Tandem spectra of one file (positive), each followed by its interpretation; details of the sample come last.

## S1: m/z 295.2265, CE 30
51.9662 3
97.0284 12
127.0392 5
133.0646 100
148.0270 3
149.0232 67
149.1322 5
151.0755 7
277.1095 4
Ion C18H31O3+, likely [M+H]+ of C18H30O3; structure open. (p = 0.85) The spectrum may be mixed. RT = 1.1 min.
Annotated peaks: 151.0755: C9H11O2+ (C9H20O lost) | 149.1322: C11H17+ (C7H14O3 lost) | 133.0646: C9H9O+ (C9H22O2 lost) | 127.0392: C6H7O3+ (C12H24 lost) | 97.0284: C5H5O2+ (C13H26O lost)

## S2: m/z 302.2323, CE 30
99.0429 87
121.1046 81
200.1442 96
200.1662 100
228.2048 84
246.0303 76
Best ion formula, uncertain: C16H32NO4+. A better scan would help confirm this. RT = 1.1 min

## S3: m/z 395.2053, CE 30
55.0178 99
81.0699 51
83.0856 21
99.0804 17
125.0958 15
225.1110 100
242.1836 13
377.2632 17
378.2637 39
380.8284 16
Best ion formula, uncertain: C21H31O7+. (p = 0.85). RT = 1.2 min.
Annotated peaks: 225.1110: C12H17O4+ (C9H14O3 lost) | 125.0958: C8H13O+ | 99.0804: C6H11O+ | 83.0856: C6H11+ | 81.0699: C6H9+ | 55.0178: C3H3O+

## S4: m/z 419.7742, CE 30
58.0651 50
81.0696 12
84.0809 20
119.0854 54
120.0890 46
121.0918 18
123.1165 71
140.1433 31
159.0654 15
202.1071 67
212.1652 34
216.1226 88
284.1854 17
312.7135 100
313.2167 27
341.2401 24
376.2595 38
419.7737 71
By mass alone: 140.1433 C9H18N+, 123.1165 C9H15+, 119.0854 C9H11+, 84.0809 C5H10N+, 81.0696 C6H9+, 58.0651 C3H8N+. Possible markers: 84.0809 (lysine or pipecolate immonium). The spectrum may be mixed. RT = 1.1 min

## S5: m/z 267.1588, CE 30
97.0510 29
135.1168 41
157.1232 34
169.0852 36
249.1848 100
Composition C15H23O4+; not identified further. A better scan would help confirm this. RT = 1.1 min

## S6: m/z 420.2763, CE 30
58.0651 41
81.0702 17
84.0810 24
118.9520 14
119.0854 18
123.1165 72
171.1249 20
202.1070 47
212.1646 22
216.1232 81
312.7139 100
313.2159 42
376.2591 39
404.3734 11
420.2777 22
By mass alone: 123.1165 C9H15+, 119.0854 C9H11+, 84.0810 C5H10N+, 81.0702 C6H9+, 58.0651 C3H8N+. Possible markers: 84.0810 (lysine or pipecolate immonium). The spectrum may be mixed. RT = 1.2 min

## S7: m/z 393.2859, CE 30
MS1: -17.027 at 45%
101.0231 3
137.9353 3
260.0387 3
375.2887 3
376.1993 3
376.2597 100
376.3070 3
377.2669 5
Composition C21H37N4O3+; not identified further. A better scan would help confirm this. (p = 0.91). RT = 1.2 min.
Annotated peaks: 376.2597: C21H34N3O3+ (NH3 lost)

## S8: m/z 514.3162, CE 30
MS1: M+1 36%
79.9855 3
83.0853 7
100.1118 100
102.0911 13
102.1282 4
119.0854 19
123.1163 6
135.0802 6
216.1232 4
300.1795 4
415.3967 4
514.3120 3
Best ion formula, uncertain: C30H44NO6+. A better scan would help confirm this. (p = 0.79). RT = 1.2 min.
Annotated peaks: 514.3120: C30H44NO6+ (precursor) | 300.1795: C15H26NO5+ | 216.1232: C10H18NO4+ | 135.0802: C9H11O+ | 123.1163: C9H15+ | 119.0854: C9H11+ | 102.1282: C6H16N+ | 102.0911: C5H12NO+ | 100.1118: C6H14N+ | 83.0853: C6H11+

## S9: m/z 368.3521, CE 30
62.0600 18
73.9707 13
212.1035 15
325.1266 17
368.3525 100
Best ion formula, uncertain: C23H46NO2+. A better scan would help confirm this. RT = 1.2 min

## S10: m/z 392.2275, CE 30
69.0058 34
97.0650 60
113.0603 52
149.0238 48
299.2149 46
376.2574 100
Best ion formula, uncertain: C18H34NO8+. A better scan would help confirm this. RT = 1.2 min

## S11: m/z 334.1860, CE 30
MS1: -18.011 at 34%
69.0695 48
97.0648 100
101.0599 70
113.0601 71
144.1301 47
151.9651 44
Composition C15H28NO7+; not identified further. A better scan would help confirm this. (p = 0.92). RT = 1.1 min.
Annotated peaks: 113.0601: C6H9O2+ | 101.0599: C5H9O2+ | 97.0648: C6H9O+ | 69.0695: C5H9+

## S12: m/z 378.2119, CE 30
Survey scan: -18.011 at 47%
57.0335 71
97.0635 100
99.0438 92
Ion C17H32NO8+, likely [M+NH4]+ of C17H28O8; structure open. A better scan would help confirm this. (p = 0.86). RT = 1.1 min.
Ranked candidates for C17H28O8 [M+NH4]+: C(OCC(COCC1CO1)(COCC1CO1)COCC1CO1)C1CO1: 0.34 | CCC(=O)OCC(COC(=O)CC)(COC(=O)CC)COC(=O)CC: 0.05 | none of these: 0.61
Annotated peaks: 99.0438: C5H7O2+ | 57.0335: C3H5O+

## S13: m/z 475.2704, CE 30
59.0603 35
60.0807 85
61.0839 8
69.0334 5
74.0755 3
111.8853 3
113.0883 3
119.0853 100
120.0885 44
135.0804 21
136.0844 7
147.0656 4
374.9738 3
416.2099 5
By mass alone: 135.0804 C9H11O+, 119.0853 C9H11+, 60.0807 C3H10N+, 59.0603 C2H7N2+. The spectrum may be mixed. RT = 1.2 min

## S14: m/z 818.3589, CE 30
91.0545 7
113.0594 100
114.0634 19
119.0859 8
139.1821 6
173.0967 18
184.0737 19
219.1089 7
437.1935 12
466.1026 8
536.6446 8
By mass alone: 113.0594 C6H9O2+, 91.0545 C7H7+. RT = 1.2 min

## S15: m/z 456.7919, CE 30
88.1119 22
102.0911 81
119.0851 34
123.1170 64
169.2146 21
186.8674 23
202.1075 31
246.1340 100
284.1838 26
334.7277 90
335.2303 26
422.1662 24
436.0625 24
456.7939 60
By mass alone: 123.1170 C9H15+, 119.0851 C9H11+, 102.0911 C5H12NO+, 88.1119 C5H14N+. RT = 1.2 min

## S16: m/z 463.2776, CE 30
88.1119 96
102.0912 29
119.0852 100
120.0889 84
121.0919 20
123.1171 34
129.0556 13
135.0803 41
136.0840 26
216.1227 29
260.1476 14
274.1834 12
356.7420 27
By mass alone: 135.0803 C9H11O+, 123.1171 C9H15+, 119.0852 C9H11+, 102.0912 C5H12NO+, 88.1119 C5H14N+. RT = 1.2 min

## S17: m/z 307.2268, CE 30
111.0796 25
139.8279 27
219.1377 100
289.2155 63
Ion C19H31O3+, likely [M+H]+ of C19H30O3; structure open. (p = 0.73). RT = 1.2 min.
Ranked candidates for C19H30O3 [M+H]+: Oxandrolone, CC12COC(=O)CC1CCC1C2CCC2(C)C1CCC2(C)O: 0.30 | none of these: 0.70
Annotated peaks: 289.2155: C19H29O2+ (H2O lost) | 219.1377: C14H19O2+ (C5H12O lost) | 111.0796: C7H11O+ (C12H20O2 lost)

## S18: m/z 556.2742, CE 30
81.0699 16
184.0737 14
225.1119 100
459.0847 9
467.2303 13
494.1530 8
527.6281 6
Ion C27H42NO11+, likely [M+NH4]+ of C27H38O11; structure open. Class: Carboxylic acids and derivatives. (p = 0.82). RT = 1.2 min.
Ranked candidates for C27H38O11 [M+NH4]+: C=CC(=O)OCC(CC)(COCCC(=O)OCC(CC)(COC(=O)C=C)COC(=O)C=C)COC(=O)C=C: 0.46 | C=CC(=O)OCCC(=O)OCC(CC)(COCC(CC)(COC(=O)C=C)COC(=O)C=C)COC(=O)C=C (in silico): 0.04 | none of these: 0.50
Annotated peaks: 467.2303: C27H33NO6+• | 225.1119: C12H17O4+ | 81.0699: C6H9+

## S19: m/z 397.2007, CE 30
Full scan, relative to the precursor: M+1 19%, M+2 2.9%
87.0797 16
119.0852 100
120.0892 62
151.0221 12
Composition C24H29O5+; not identified further. A better scan would help confirm this. (p = 0.94). RT = 1.2 min.
Ranked candidates for C24H30O6 [M+H-H2O]+: Dimethyldibenzylidene sorbitol, Cc1ccc(C2OC3COC(c4ccc(C)c(C)c4)OC3C(C(O)CO)O2)cc1C: 0.17 | Cc1ccc(C)c(C2OC3COC(c4cc(C)ccc4C)OC3C(C(O)CO)O2)c1: 0.06 | none of these: 0.77
Annotated peaks: 119.0852: C9H11+ | 87.0797: C5H11O+

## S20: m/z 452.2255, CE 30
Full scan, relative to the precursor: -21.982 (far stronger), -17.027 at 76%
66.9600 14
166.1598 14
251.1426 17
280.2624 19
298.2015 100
Ion C21H35NNaO8+, likely [M+Na]+ of C21H35NO8; structure open. A better scan would help confirm this. (p = 0.73). RT = 1.1 min.
Ranked candidates for C21H35NO8 [M+Na]+: COC(=O)CCC(=O)OCCN1C(C)(C)CC(OC(=O)CCC(=O)OC)CC1(C)C: 0.37 | none of these: 0.63
Annotated peaks: 298.2015: C16H28NO4+ (C5H7NaO4 lost) | 280.2624: C18H34NO+ (C3HNaO7 lost) | 251.1426: C18H19O+

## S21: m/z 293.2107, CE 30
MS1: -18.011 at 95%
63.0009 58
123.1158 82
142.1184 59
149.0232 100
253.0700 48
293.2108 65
Composition C18H29O3+; not identified further. A better scan would help confirm this. RT = 1.1 min

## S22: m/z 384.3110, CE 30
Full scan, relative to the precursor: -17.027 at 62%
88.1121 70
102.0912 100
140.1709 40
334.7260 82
Best ion formula, uncertain: C22H42NO4+. (p = 0.52). RT = 1.2 min.
Annotated peaks: 102.0912: C5H12NO+ | 88.1121: C5H14N+

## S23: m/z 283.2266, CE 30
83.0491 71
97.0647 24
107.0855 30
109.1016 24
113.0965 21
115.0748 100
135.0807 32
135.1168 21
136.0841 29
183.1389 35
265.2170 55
Best ion formula, uncertain: C17H31O3+. (p = 0.76) The spectrum may be mixed. RT = 1.2 min.
Annotated peaks: 135.1168: C10H15+ (C7H16O3 lost) | 135.0807: C9H11O+ (C8H20O2 lost) | 115.0748: C6H11O2+ (C11H20O lost) | 113.0965: C7H13O+ (C10H18O2 lost) | 109.1016: C8H13+ (C9H18O3 lost) | 107.0855: C8H11+ (C9H20O3 lost) | 97.0647: C6H9O+ (C11H22O2 lost) | 83.0491: C5H7O+

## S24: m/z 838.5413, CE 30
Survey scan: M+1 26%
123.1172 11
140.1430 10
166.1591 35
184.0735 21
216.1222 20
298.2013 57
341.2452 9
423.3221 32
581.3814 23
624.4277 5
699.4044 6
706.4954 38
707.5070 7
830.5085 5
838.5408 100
By mass alone: 166.1591 C11H20N+, 140.1430 C9H18N+. RT = 1.2 min

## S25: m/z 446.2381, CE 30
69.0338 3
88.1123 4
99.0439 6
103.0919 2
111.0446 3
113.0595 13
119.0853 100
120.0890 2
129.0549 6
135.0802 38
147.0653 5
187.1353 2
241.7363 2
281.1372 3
Ranked ion formulas (unconfirmed): C21H36NO9+, score 0.88. Top candidate: [M+NH4]+ of C21H32O9. If C21H36NO9+: fragments: 147.0653 C6H11O4+, 135.0802 C9H11O+, 129.0549 C6H9O3+, 119.0853 C9H11+, 113.0595 C6H9O2+, 99.0439 C5H7O2+. The spectrum may be mixed. RT = 1.1 min

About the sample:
Instrument: Thermo Orbitrap ID-X Tribrid
Method: positive mode lipidomics, C18
Run type: pooled QC
Sample: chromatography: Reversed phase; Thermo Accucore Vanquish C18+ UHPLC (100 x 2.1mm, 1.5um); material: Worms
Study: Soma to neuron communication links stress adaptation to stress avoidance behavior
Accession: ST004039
